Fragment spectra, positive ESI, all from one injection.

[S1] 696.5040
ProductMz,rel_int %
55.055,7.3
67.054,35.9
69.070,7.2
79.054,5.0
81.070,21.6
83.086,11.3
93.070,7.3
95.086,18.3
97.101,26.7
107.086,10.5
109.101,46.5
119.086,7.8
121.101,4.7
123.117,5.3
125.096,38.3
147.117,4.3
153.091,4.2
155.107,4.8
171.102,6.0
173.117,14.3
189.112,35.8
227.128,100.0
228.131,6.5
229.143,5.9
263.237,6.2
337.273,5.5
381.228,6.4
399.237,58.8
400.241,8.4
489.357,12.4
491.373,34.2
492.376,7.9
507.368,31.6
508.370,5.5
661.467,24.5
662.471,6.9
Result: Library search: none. Candidate ion formulas, none certain: C39H70NO9+ (94% of fragment height). The first would be C39H69NO9 as [M+H]+. Assuming C39H70NO9+: assigned ions: 661.467 C39H65O8+, 507.368 C30H51O6+, 491.373 C30H51O5+, 489.357 C30H49O5+, 399.237 C21H35O7+, 381.228 C21H33O6+, 337.273 C21H37O3+, 263.237 C18H31O+, 229.143 C12H21O4+, 227.128 C12H19O4+, 189.112 C9H17O4+, 173.117 C9H17O3+, 171.102 C9H15O3+, 155.107 C9H15O2+, 153.091 C9H13O2+, 147.117 C11H15+, 125.096 C8H13O+, 123.117 C9H15+, 121.101 C9H13+, 119.086 C9H11+, 109.101 C8H13+, 107.086 C8H11+, 97.101 C7H13+, 95.086 C7H11+, 93.070 C7H9+, 83.086 C6H11+, 81.070 C6H9+, 79.054 C6H7+, 69.070 C5H9+, 67.054 C5H7+, 55.055 C4H7+. Precursor loses H2O + NH3 to 661.467. Observed at 9.2 min.

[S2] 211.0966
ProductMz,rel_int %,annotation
57.070,100.0,C4H9+
58.073,2.5,
70.065,4.4,
81.070,4.3,C6H9+
83.049,2.4,
84.081,2.5,
85.065,14.2,C5H9O+
88.076,3.9,
95.085,2.5,
97.064,2.6,
109.065,2.6,
124.087,4.1,
125.060,2.3,
128.034,11.7,
129.018,2.8,
137.060,7.0,C8H9O2+ loss of C3H6O2
140.034,11.6,
152.070,4.0,
153.054,2.6,
156.065,3.5,
165.054,2.7,
170.053,2.5,
170.081,35.0,
170.096,28.8,
170.118,5.9,
171.066,3.0,
171.100,7.1,
171.149,3.6,
172.097,4.5,
194.081,6.1,
195.065,3.0,
211.097,4.6,C11H15O4+ (precursor)
Result: Ion formula probably C11H15O4+. (p = 0.59). Observed at 10.6 min.

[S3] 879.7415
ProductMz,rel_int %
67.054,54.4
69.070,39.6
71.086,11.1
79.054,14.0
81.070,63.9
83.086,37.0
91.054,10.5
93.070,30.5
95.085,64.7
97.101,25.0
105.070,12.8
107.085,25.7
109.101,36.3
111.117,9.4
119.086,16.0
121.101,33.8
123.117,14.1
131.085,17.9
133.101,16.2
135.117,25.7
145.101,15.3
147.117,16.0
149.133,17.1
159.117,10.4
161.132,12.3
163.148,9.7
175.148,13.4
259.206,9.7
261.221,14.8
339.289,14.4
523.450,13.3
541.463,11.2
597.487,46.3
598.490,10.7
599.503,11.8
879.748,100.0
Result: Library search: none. No formula scored well. By mass alone: 163.148 C12H19+, 161.132 C12H17+, 159.117 C12H15+, 149.133 C11H17+, 147.117 C11H15+, 145.101 C11H13+, 135.117 C10H15+, 133.101 C10H13+, 131.085 C10H11+, 123.117 C9H15+, 121.101 C9H13+, 119.086 C9H11+, 111.117 C8H15+, 109.101 C8H13+, 107.085 C8H11+, 105.070 C8H9+, 97.101 C7H13+, 95.085 C7H11+, 93.070 C7H9+, 91.054 C7H7+, 83.086 C6H11+, 81.070 C6H9+, 79.054 C6H7+, 71.086 C5H11+, 69.070 C5H9+, 67.054 C5H7+. Observed at 11.1 min.

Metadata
Organism or sample type: Alternaria
Acquired on: Q Exactive
Extract: ethyl acetate
Time: 3 weeks
Method: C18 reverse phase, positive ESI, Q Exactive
Material: fungal culture extract
Title: Chemical and Genetic Fungal Diversity
MassIVE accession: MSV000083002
